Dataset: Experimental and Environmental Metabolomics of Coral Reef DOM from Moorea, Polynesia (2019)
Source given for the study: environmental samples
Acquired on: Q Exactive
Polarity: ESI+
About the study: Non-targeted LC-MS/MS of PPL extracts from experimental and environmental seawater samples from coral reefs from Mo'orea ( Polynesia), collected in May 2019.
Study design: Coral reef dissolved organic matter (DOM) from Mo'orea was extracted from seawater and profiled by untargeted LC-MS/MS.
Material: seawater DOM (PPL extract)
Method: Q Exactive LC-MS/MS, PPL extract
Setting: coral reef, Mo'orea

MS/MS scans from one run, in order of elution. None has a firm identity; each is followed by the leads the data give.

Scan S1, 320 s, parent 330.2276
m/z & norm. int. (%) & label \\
313.165 & 11.7 &  \\
313.128 & 14.1 &  \\
295.190 & 9.0 & C17H27O4+ loss of H2O + NH3 \\
295.154 & 32.1 &  \\
295.118 & 18.4 &  \\
277.180 & 7.9 & C17H25O3+ loss of 2 H2O + NH3 \\
277.143 & 22.6 &  \\
277.108 & 9.9 &  \\
267.159 & 100.0 & C15H23O4+ loss of C2H9NO \\
267.124 & 13.8 &  \\
259.134 & 7.8 &  \\
249.149 & 34.4 & C15H21O3+ loss of C2H11NO2 \\
249.112 & 12.1 &  \\
231.138 & 14.7 & C15H19O2+ loss of C2H13NO3 \\
209.117 & 48.5 &  \\
183.102 & 7.9 & C10H15O3+ loss of C7H17NO2 \\
179.107 & 9.8 & C11H15O2+ loss of C6H17NO3 \\
169.086 & 8.1 & C9H13O3+ loss of C8H19NO2 \\
167.107 & 16.7 & C10H15O2+ loss of C7H17NO3 \\
165.091 & 10.8 & C10H13O2+ loss of C7H19NO3 \\
159.117 & 9.4 & C12H15+ loss of C5H17NO5 \\
153.091 & 11.9 & C9H13O2+ loss of C8H19NO3 \\
151.076 & 12.2 & C9H11O2+ loss of C8H21NO3 \\
149.096 & 11.4 & C10H13O+ loss of C7H19NO4 \\
135.081 & 10.4 & C9H11O+ loss of C8H21NO4 \\
133.101 & 8.0 & C10H13+ loss of C7H19NO5 \\
127.076 & 11.1 & C7H11O2+ \\
125.096 & 10.6 & C8H13O+ \\
123.081 & 10.2 & C8H11O+ \\
121.101 & 8.3 & C9H13+ \\
119.086 & 7.8 & C9H11+ \\
109.065 & 14.5 & C7H9O+ \\
107.086 & 11.5 & C8H11+ \\
99.044 & 19.4 & C5H7O2+ \\
97.065 & 8.9 & C6H9O+ \\
95.049 & 10.1 & C6H7O+ \\
Annotation: Tentatively Arteether, CCOC1OC2OC3(C)CCC4C(C)CCC(C1C)C24OO3 or a related isomer (C17H28O5, [M+NH4]+). Estimated probability 0.60.
Ranked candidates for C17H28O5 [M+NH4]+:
Arteether, CCOC1OC2OC3(C)CCC4C(C)CCC(C1C)C24OO3: 20%
something else: 80%

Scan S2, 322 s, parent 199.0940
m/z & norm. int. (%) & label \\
199.094 & 100.0 & precursor \\
182.126 & 10.5 &  \\
181.122 & 14.6 &  \\
181.086 & 5.1 &  \\
163.112 & 10.4 &  \\
163.075 & 4.1 &  \\
153.128 & 3.3 &  \\
153.091 & 6.5 &  \\
145.101 & 4.5 &  \\
141.091 & 12.2 & C8H13O2+ loss of H3NaO2 \\
139.112 & 10.2 &  \\
139.075 & 12.8 & C8H11O2+ loss of H5NaO2 \\
135.117 & 11.5 &  \\
135.081 & 5.7 &  \\
125.096 & 5.5 & C8H13O+ loss of H3NaO3 \\
125.060 & 4.1 & C7H9O2+ loss of CH7NaO2 \\
123.080 & 20.6 & C8H11O+ loss of H5NaO3 \\
121.101 & 32.0 &  \\
121.065 & 5.5 & C8H9O+ loss of H7NaO3 \\
113.096 & 3.8 & C7H13O+ loss of CH3NaO3 \\
113.060 & 3.1 & C6H9O2+ loss of C2H7NaO2 \\
111.081 & 11.0 & C7H11O+ loss of CH5NaO3 \\
109.101 & 4.6 &  \\
109.065 & 6.0 & C7H9O+ loss of CH7NaO3 \\
107.085 & 12.4 & C8H11+ loss of H5NaO4 \\
100.112 & 3.0 &  \\
100.048 & 3.1 &  \\
99.044 & 9.2 & C5H7O2+ loss of C3H9NaO2 \\
97.065 & 10.9 & C6H9O+ loss of C2H7NaO3 \\
95.086 & 10.9 & C7H11+ loss of CH5NaO4 \\
95.049 & 7.6 & C6H7O+ loss of C2H9NaO3 \\
93.070 & 15.4 & C7H9+ loss of CH7NaO4 \\
85.065 & 5.6 & C5H9O+ loss of C3H7NaO3 \\
85.029 & 6.1 & C4H5O2+ loss of C4H11NaO2 \\
81.070 & 6.8 & C6H9+ loss of C2H7NaO4 \\
79.054 & 4.8 & C6H7+ loss of C2H9NaO4 \\
Annotation: Ion formula probably C8H16NaO4+. Estimated probability 0.75.

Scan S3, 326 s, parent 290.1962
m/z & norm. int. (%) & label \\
273.002 & 39.2 &  \\
255.124 & 33.0 &  \\
237.113 & 26.5 &  \\
227.128 & 17.6 & C12H19O4+ loss of C2H9NO \\
213.112 & 27.1 & C11H17O4+ loss of C3H11NO \\
209.117 & 26.4 & C12H17O3+ loss of C2H11NO2 \\
196.971 & 46.4 &  \\
195.101 & 28.9 & C11H15O3+ loss of C3H13NO2 \\
172.105 & 20.5 &  \\
170.126 & 32.1 &  \\
169.122 & 19.6 & C10H17O2+ loss of C4H11NO3 \\
169.086 & 20.0 &  \\
167.107 & 29.6 &  \\
154.095 & 28.8 &  \\
153.091 & 33.2 & C9H13O2+ loss of C5H15NO3 \\
149.097 & 20.3 & C10H13O+ loss of C4H15NO4 \\
139.112 & 33.4 & C9H15O+ loss of C5H13NO4 \\
139.075 & 100.0 & C8H11O2+ loss of C6H17NO3 \\
135.102 & 46.6 & C6H15O3+ loss of C8H13NO2 \\
127.075 & 23.5 & C7H11O2+ loss of C7H17NO3 \\
126.099 & 19.6 &  \\
125.096 & 32.1 & C8H13O+ loss of C6H15NO4 \\
124.120 & 26.6 &  \\
123.117 & 22.4 & C9H15+ loss of C5H13NO5 \\
123.080 & 19.3 & C8H11O+ loss of C6H17NO4 \\
121.101 & 32.2 & C9H13+ loss of C5H15NO5 \\
121.065 & 28.3 & C8H9O+ loss of C6H19NO4 \\
119.060 & 65.0 &  \\
109.065 & 22.8 & C7H9O+ loss of C7H19NO4 \\
108.089 & 20.4 &  \\
107.086 & 42.6 & C8H11+ loss of C6H17NO5 \\
99.044 & 25.2 & C5H7O2+ loss of C9H21NO3 \\
97.065 & 27.9 & C6H9O+ loss of C8H19NO4 \\
95.086 & 19.5 & C7H11+ loss of C7H17NO5 \\
95.049 & 25.5 & C6H7O+ loss of C8H21NO4 \\
94.065 & 61.4 &  \\
Annotation: Composition C14H28NO5+; not identified further. This scan alone may not settle the call. Estimated probability 0.96.

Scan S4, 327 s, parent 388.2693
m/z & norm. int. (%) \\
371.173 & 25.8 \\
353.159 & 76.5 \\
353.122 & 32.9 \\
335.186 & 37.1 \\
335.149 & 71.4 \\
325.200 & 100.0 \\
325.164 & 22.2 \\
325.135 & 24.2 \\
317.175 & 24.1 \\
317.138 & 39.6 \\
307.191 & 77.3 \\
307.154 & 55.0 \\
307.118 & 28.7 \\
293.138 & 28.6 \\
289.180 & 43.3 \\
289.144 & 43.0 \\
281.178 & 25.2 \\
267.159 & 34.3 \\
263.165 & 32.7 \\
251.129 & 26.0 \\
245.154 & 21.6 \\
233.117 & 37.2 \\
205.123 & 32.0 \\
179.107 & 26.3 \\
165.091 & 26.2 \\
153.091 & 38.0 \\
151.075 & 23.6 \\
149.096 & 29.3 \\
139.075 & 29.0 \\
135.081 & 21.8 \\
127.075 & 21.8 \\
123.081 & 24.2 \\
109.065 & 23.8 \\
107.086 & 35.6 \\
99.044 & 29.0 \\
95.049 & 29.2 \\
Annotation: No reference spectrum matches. No formula scored well. Small ions: 153.091 C9H13O2+, 151.075 C9H11O2+, 149.096 C10H13O+, 135.081 C9H11O+, 127.075 C7H11O2+, 123.081 C8H11O+, 109.065 C7H9O+, 107.086 C8H11+, 99.044 C5H7O2+, 95.049 C6H7O+.

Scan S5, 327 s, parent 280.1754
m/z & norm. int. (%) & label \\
263.150 & 7.0 & C12H23O6+ loss of NH3 \\
263.107 & 1.5 &  \\
262.146 & 1.5 &  \\
248.093 & 1.4 &  \\
245.138 & 9.0 & C12H21O5+ loss of H2O + NH3 \\
245.097 & 3.4 &  \\
227.128 & 12.6 & C12H19O4+ loss of 2 H2O + NH3 \\
191.107 & 2.4 &  \\
187.096 & 4.1 & C9H15O4+ loss of C3H11NO2 \\
173.081 & 100.0 &  \\
169.086 & 1.3 &  \\
157.086 & 2.7 &  \\
155.070 & 26.1 &  \\
153.091 & 2.5 &  \\
151.075 & 1.6 &  \\
149.096 & 1.8 &  \\
147.065 & 2.8 &  \\
139.075 & 1.3 &  \\
135.102 & 66.7 & C6H15O3+ loss of C6H11NO3 \\
129.091 & 1.4 &  \\
129.055 & 7.2 & C6H9O3+ loss of C6H17NO3 \\
127.075 & 1.6 &  \\
125.060 & 2.8 &  \\
121.101 & 1.1 &  \\
117.091 & 54.8 & C6H13O2+ loss of C6H13NO4 \\
113.060 & 2.2 &  \\
111.044 & 14.5 & C6H7O2+ loss of C6H19NO4 \\
109.065 & 1.6 &  \\
107.086 & 1.2 &  \\
103.075 & 2.6 &  \\
101.060 & 29.9 & C5H9O2+ loss of C7H17NO4 \\
99.044 & 2.2 &  \\
95.049 & 4.1 & C6H7O+ loss of C6H19NO5 \\
89.060 & 14.4 & C4H9O2+ loss of C8H17NO4 \\
85.065 & 1.1 &  \\
83.049 & 4.1 & C5H7O+ loss of C7H19NO5 \\
Annotation: Likely formula C12H22O6 ([M+NH4]+, ion C12H26NO6+). Estimated probability 0.99.

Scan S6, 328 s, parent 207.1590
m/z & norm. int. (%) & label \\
207.158 & 1.8 & precursor \\
189.127 & 4.9 &  \\
189.090 & 4.2 &  \\
189.055 & 2.1 &  \\
165.128 & 2.4 &  \\
165.114 & 1.9 &  \\
165.091 & 2.8 &  \\
161.133 & 2.6 &  \\
161.096 & 6.4 &  \\
151.112 & 1.3 &  \\
151.097 & 9.2 & C6H15O4+ loss of C4H8 \\
149.096 & 6.4 &  \\
149.023 & 5.8 &  \\
147.117 & 4.6 &  \\
147.080 & 3.4 &  \\
145.122 & 3.4 &  \\
145.102 & 2.2 &  \\
143.085 & 2.4 &  \\
137.096 & 1.5 &  \\
133.101 & 2.9 &  \\
133.086 & 13.0 & C6H13O3+ loss of C4H10O \\
131.107 & 4.1 & C7H15O2+ loss of C3H8O2 \\
131.086 & 1.5 &  \\
123.080 & 1.9 &  \\
121.101 & 1.4 &  \\
119.086 & 4.0 &  \\
109.065 & 2.5 &  \\
107.086 & 2.5 &  \\
107.070 & 3.8 &  \\
105.070 & 3.3 &  \\
101.096 & 10.5 & C6H13O+ loss of C4H10O3 \\
95.086 & 1.4 &  \\
95.049 & 1.5 &  \\
91.054 & 1.5 &  \\
89.060 & 100.0 & C4H9O2+ loss of C6H14O2 \\
83.086 & 6.0 & C6H11+ loss of C4H12O4 \\
Annotation: Likely Triethylene glycol monobutyl ether, CCCCOCCOCCOCCO or a close isomer (C10H22O4, [M+H]+). Estimated probability 0.73.
Ranked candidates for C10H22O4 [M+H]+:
Triethylene glycol monobutyl ether, CCCCOCCOCCOCCO: 18%
something else: 82%

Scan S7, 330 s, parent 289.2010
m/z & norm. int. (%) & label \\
271.107 & 5.7 &  \\
253.180 & 20.6 & C15H25O3+ loss of 2 H2O \\
215.128 & 43.6 & C11H19O4+ loss of C4H10O \\
213.149 & 32.1 & C12H21O3+ loss of C3H8O2 \\
209.153 & 5.9 & C13H21O2+ loss of C2H8O3 \\
195.139 & 8.0 & C12H19O2+ loss of C3H10O3 \\
191.143 & 9.2 & C13H19O+ loss of C2H10O4 \\
191.082 & 14.4 &  \\
179.107 & 5.6 &  \\
171.102 & 68.7 & C9H15O3+ loss of C6H14O2 \\
169.122 & 90.3 & C10H17O2+ loss of C5H12O3 \\
163.148 & 32.6 & C12H19+ loss of C3H10O5 \\
155.070 & 8.4 & C8H11O3+ loss of C7H18O2 \\
153.091 & 100.0 & C9H13O2+ loss of C6H16O3 \\
151.112 & 24.8 & C10H15O+ loss of C5H14O4 \\
149.133 & 5.2 & C11H17+ loss of C4H12O5 \\
149.096 & 6.8 & C10H13O+ loss of C5H16O4 \\
139.075 & 13.8 & C8H11O2+ loss of C7H18O3 \\
135.117 & 5.1 & C10H15+ loss of C5H14O5 \\
135.102 & 15.4 & C6H15O3+ loss of C9H14O2 \\
135.080 & 7.6 & C9H11O+ loss of C6H18O4 \\
133.101 & 5.6 & C10H13+ loss of C5H16O5 \\
125.096 & 49.0 & C8H13O+ loss of C7H16O4 \\
123.117 & 84.1 & C9H15+ loss of C6H14O5 \\
121.101 & 18.8 & C9H13+ loss of C6H16O5 \\
115.076 & 5.3 & C6H11O2+ loss of C9H18O3 \\
109.101 & 9.5 & C8H13+ loss of C7H16O5 \\
109.065 & 5.6 & C7H9O+ loss of C8H20O4 \\
107.086 & 67.1 & C8H11+ loss of C7H18O5 \\
99.044 & 6.9 & C5H7O2+ loss of C10H22O3 \\
97.065 & 5.4 & C6H9O+ loss of C9H20O4 \\
95.085 & 8.7 & C7H11+ loss of C8H18O5 \\
95.049 & 7.4 & C6H7O+ loss of C9H22O4 \\
93.070 & 8.6 & C7H9+ loss of C8H20O5 \\
83.086 & 12.1 & C6H11+ \\
81.070 & 12.3 & C6H9+ \\
Annotation: Likely formula C15H28O5 ([M+H]+, ion C15H29O5+). Estimated probability 0.90.

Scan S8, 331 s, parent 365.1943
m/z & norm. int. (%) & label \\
365.195 & 100.0 & precursor \\
348.148 & 2.2 &  \\
347.185 & 11.3 &  \\
347.148 & 2.9 &  \\
329.175 & 3.0 &  \\
329.139 & 3.0 &  \\
319.155 & 2.3 &  \\
307.152 & 11.6 & C15H24NaO5+ loss of C3H6O \\
303.159 & 1.3 &  \\
301.144 & 3.3 &  \\
287.128 & 2.1 &  \\
283.133 & 1.6 &  \\
273.149 & 2.2 & C17H21O3+ loss of CH9NaO3 \\
255.138 & 1.9 & C17H19O2+ loss of CH11NaO4 \\
241.122 & 1.9 & C16H17O2+ loss of C2H13NaO4 \\
215.107 & 1.4 &  \\
213.129 & 1.9 &  \\
203.107 & 1.4 &  \\
168.110 & 2.3 &  \\
167.107 & 2.3 & C10H15O2+ loss of C8H15NaO4 \\
165.091 & 1.3 & C10H13O2+ \\
161.096 & 1.7 & C11H13O+ \\
149.096 & 1.5 & C10H13O+ \\
145.101 & 1.5 & C11H13+ \\
135.080 & 1.4 & C9H11O+ \\
123.080 & 1.6 & C8H11O+ \\
121.101 & 1.8 & C9H13+ \\
119.086 & 1.7 & C9H11+ \\
109.065 & 2.3 & C7H9O+ \\
107.086 & 1.6 & C8H11+ \\
99.044 & 2.6 & C5H7O2+ \\
95.086 & 1.5 & C7H11+ \\
95.049 & 1.9 & C6H7O+ \\
93.070 & 1.4 & C7H9+ \\
85.065 & 2.6 & C5H9O+ \\
83.049 & 1.5 & C5H7O+ \\
Annotation: Likely formula C18H30O6 ([M+Na]+, ion C18H30NaO6+). This scan alone may not settle the call. Estimated probability 0.89.
